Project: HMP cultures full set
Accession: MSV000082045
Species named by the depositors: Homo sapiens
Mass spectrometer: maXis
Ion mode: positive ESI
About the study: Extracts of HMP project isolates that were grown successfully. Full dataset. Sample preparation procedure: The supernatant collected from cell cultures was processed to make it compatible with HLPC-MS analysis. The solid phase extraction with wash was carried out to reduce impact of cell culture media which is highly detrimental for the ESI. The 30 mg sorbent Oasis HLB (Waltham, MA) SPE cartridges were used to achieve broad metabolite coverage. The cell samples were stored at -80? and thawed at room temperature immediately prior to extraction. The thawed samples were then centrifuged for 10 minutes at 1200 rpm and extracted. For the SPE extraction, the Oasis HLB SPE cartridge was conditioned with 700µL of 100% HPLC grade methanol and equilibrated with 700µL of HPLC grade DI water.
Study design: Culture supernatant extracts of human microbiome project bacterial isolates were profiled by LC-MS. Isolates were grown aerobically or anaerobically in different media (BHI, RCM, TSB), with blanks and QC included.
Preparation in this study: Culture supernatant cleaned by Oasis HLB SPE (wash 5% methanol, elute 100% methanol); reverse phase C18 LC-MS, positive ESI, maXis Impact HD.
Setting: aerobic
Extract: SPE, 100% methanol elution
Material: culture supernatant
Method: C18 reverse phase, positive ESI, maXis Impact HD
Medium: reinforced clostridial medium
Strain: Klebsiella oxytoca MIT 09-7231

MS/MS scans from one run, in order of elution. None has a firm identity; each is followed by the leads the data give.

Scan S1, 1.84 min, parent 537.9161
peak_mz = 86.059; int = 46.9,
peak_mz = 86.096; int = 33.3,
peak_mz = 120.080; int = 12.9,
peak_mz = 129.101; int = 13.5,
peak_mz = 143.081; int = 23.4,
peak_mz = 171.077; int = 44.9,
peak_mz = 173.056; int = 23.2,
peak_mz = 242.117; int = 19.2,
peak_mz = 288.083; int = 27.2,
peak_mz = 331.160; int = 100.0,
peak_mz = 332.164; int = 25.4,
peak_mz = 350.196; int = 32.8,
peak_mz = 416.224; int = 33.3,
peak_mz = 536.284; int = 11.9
By mass alone: 143.081 C6H11N2O2+, 86.096 C5H12N+, 86.059 C4H8NO+. Possible markers: 86.096 (leucine or isoleucine immonium). No formula scored well. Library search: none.

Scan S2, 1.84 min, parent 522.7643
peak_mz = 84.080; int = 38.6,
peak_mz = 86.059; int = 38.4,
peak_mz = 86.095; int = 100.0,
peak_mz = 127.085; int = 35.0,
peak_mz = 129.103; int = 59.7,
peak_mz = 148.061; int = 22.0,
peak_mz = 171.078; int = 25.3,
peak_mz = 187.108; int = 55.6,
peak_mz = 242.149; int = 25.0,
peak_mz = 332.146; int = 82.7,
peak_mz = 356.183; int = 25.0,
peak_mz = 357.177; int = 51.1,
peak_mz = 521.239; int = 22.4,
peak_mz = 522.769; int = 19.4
By mass alone: 86.095 C5H12N+, 86.059 C4H8NO+, 84.080 C5H10N+. Possible markers: 86.095 (leucine or isoleucine immonium), 84.080 (lysine or pipecolate immonium). No formula scored well. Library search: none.

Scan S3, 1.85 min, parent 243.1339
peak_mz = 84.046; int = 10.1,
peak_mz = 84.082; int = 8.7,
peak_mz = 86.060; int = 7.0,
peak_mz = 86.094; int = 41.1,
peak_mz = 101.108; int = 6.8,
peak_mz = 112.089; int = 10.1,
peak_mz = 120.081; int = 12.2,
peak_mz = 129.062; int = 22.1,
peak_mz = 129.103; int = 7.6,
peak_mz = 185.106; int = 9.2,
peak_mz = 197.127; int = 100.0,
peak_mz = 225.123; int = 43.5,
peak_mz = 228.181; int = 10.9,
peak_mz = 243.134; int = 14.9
[M+H]+ of C11H18N2O4; a weak lead is PyroglutamylIsoleucine, CCC(C)C(NC(=O)C1CCC(=O)N1)C(=O)O or something close to it. Likely class: Carboxylic acids and derivatives. Confidence 0.58.
Peak formulas, by exact mass: 243.134 C11H19N2O4+ (precursor) | 225.123 C11H17N2O3+ | 197.127 C10H17N2O2+ | 101.108 C5H13N2+ | 86.060 C4H8NO+
Chance of each structure for C11H18N2O4 [M+H]+: Pyroglutamylleucine, CC(C)CC(NC(=O)C1CCC(=O)N1)C(=O)O 0.29 | PyroglutamylIsoleucine, CCC(C)C(NC(=O)C1CCC(=O)N1)C(=O)O 0.25 | 2-[(5-oxopyrrolidine-2-carbonyl)amino]hexanoic acid, CCCCC(NC(=O)C1CCC(=O)N1)C(=O)O 0.07 | none of these 0.39

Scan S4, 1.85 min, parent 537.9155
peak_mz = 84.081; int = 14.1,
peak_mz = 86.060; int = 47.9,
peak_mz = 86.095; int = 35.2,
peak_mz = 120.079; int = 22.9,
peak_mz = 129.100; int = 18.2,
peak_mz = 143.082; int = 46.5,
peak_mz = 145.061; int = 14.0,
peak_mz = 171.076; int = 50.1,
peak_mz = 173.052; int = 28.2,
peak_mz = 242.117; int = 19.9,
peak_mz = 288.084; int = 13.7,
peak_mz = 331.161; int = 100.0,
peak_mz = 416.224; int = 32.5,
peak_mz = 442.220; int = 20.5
By mass alone: 86.095 C5H12N+, 86.060 C4H8NO+, 84.081 C5H10N+. Possible markers: 86.095 (leucine or isoleucine immonium). No formula scored well. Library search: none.

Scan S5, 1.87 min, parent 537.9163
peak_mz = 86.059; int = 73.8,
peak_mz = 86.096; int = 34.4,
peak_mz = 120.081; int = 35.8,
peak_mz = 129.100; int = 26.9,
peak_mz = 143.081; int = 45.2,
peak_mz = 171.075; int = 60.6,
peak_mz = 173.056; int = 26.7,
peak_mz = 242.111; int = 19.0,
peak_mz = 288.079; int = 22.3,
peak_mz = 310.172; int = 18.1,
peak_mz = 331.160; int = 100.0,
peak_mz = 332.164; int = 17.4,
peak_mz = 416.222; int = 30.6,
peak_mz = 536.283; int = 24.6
By mass alone: 86.096 C5H12N+, 86.059 C4H8NO+. Possible markers: 86.096 (leucine or isoleucine immonium). No formula scored well. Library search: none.

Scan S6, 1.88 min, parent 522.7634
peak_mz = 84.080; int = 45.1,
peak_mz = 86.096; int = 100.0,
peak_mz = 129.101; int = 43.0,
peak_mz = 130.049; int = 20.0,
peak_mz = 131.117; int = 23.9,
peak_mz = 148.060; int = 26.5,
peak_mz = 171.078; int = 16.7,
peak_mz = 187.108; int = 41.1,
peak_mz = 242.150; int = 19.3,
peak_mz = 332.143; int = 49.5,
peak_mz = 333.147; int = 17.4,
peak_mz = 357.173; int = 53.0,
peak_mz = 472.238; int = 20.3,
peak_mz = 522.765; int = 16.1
By mass alone: 86.096 C5H12N+, 84.080 C5H10N+. Possible markers: 86.096 (leucine or isoleucine immonium), 84.080 (lysine or pipecolate immonium). No formula scored well. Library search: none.

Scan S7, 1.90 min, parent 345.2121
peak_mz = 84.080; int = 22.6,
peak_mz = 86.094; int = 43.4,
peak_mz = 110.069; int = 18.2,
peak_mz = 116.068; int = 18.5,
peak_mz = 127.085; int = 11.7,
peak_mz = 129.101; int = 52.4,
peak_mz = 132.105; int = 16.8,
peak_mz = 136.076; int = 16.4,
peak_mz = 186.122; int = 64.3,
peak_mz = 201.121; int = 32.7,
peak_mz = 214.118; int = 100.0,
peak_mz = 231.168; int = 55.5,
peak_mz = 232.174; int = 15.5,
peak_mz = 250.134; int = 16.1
Best ion formula, uncertain: C15H29N4O5+. This scan alone may not settle the call. Confidence 0.80.
Peak formulas, by exact mass: 231.168 C11H23N2O3+ | 214.118 C9H16N3O3+ | 186.122 C8H16N3O2+ | 136.076 C8H10NO+ | 127.085 C6H11N2O+ | 84.080 C5H10N+

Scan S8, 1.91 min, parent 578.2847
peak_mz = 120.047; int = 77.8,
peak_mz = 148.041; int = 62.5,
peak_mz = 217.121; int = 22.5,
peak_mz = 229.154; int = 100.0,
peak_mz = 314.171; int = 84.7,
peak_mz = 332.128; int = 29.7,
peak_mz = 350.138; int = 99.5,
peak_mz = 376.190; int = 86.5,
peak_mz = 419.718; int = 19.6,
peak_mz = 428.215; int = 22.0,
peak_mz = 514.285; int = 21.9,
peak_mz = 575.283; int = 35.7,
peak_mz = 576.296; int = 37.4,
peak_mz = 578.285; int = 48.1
Likely formula C24H43N5O9S ([M+H]+, ion C24H44N5O9S+). Confidence 0.84.
Peak formulas, by exact mass: 578.285 C24H44N5O9S+ (precursor) | 350.138 C13H24N3O6S+ | 332.128 C13H22N3O5S+ | 229.154 C11H21N2O3+ | 217.121 C14H17O2+ | 120.047 C4H10NOS+
Chance of each structure for C24H43N5O9S [M+H]+: CC(C)CC(NC(=O)C1CCCN1C(=O)C(CCS(C)=O)NC(=O)C(NC(=O)C(N)C(C)O)C(C)O)C(=O)O (in silico) 0.07 | CCC(C)C(NC(=O)C1CCCN1C(=O)C(CCS(C)=O)NC(=O)C(NC(=O)C(N)C(C)O)C(C)O)C(=O)O (in silico) 0.03 | none of these 0.90
